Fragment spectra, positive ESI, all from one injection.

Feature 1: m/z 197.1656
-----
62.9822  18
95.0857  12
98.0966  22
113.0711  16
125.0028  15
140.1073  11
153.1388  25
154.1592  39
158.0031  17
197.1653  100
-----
Tentative composition C11H21N2O+. (p = 0.70). Retention 3.8 min.
Ranked candidates for C11H20N2O [M+H]+: CC(C)=CCCC(C)=CCNC(N)=O (in silico) (0.15); other (0.85)
Peaks: 95.0857: C7H11+ (loss of C4H10N2O); 98.0966: C6H12N+ (loss of C5H9NO); 113.0711: C5H9N2O+ (loss of C6H12); 140.1073: C8H14NO+ (loss of C3H7N); 153.1388: C9H17N2+ (loss of C2H4O); 154.1592: C10H20N+ (loss of HNCO); 197.1653: C11H21N2O+ (precursor)

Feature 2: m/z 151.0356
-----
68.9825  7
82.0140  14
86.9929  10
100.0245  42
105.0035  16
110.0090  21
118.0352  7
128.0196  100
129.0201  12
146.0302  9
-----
Reads as magnesium adduct ion (MgC5H7N2O2+). (p = 0.79). Retention 3.9 min.

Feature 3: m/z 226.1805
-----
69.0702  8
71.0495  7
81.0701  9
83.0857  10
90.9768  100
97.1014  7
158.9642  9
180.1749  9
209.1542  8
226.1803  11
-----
Tentative composition C13H24NO2+. Much of the strong signal is not assigned to this ion. Retention 3.8 min.

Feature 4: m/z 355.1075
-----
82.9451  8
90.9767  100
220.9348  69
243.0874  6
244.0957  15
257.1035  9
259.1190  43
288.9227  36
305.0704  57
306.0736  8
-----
Composition C14H19N4O5S+; not identified further. A better scan would help confirm this. Much of the strong signal is not assigned to this ion. Retention 3.8 min.

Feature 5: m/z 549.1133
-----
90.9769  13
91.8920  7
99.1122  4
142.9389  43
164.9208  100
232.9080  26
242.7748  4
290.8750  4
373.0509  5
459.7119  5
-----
Reads as inorganic or metal-containing ion. (p = 0.80). Retention 3.9 min.

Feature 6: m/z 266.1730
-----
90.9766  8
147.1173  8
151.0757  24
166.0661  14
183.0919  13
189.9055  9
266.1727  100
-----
Composition C13H25NNaO3+; not identified further. Another ion of the same compound would help confirm this. Retention 3.8 min.

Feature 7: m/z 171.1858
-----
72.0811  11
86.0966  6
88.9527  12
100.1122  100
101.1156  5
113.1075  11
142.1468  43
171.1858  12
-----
C10H23N2+; most likely C10H22N2 as [M+H]+. No structure assigned. (p = 0.89). Retention 3.8 min.
Ranked candidates for C10H22N2 [M+H]+: N,N,N',N'-tetraethylethene-1,2-diamine, CCN(C=CN(CC)CC)CC (0.17); other (0.83)
Peaks: 72.0811: C4H10N+ (loss of C6H13N); 86.0966: C5H12N+ (loss of C5H11N); 100.1122: C6H14N+ (loss of C4H9N); 113.1075: C6H13N2+ (loss of C4H10); 171.1858: C10H23N2+ (precursor)

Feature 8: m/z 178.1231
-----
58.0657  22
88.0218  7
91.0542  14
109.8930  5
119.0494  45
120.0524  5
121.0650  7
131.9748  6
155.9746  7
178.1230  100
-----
Composition C11H16NO+; not identified further. A better scan would help confirm this. (p = 0.98). Retention 3.9 min.
Ranked candidates for C11H16NO [M]+: trimethyl(phenacyl)azanium, C[N+](C)(C)CC(=O)c1ccccc1 (0.30); other (0.70)
Peaks: 58.0657: C3H8N+ (loss of C8H8O); 91.0542: C7H7+ (loss of C4H9NO); 119.0494: C8H7O+ (loss of C3H9N); 121.0650: C8H9O+ (loss of C3H7N); 178.1230: C11H16NO+ (precursor)

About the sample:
Organism or sample type: Homo sapiens
Instrument: Q Exactive
Run details: material: serum
Project: U19 T1000 Serum Untargeted Metabolomics
